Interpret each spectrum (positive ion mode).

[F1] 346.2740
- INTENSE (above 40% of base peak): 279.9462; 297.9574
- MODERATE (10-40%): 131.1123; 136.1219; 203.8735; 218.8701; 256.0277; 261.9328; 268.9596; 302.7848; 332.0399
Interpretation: Best ion formula, uncertain: C22H36NO2+. A better scan would help confirm this. Some main peaks are unassigned, so the spectrum may be mixed. RT = 16.3 min Collision energy 32.

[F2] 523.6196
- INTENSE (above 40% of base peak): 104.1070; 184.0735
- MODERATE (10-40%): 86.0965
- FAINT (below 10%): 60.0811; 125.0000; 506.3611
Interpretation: By mass alone: 104.1070 C5H14NO+, 86.0965 C5H12N+. Possible markers: 104.1070 (choline). The spectrum may be mixed. RT = 16.3 min Collision energy 32.

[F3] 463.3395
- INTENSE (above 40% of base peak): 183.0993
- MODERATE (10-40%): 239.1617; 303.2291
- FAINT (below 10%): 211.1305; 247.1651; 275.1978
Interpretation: Tentative formulas, best first: C26H48NaO5+, score 0.28. RT = 16.3 min Collision energy 32.

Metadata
Organism: Homo sapiens
Mass spectrometer: Thermo Q Exactive HF-X Orbitrap
Preparation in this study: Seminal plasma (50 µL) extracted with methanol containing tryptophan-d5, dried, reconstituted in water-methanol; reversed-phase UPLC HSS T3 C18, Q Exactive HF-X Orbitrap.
Run type: standard
Material: NIST SRM 1950 blood plasma
Run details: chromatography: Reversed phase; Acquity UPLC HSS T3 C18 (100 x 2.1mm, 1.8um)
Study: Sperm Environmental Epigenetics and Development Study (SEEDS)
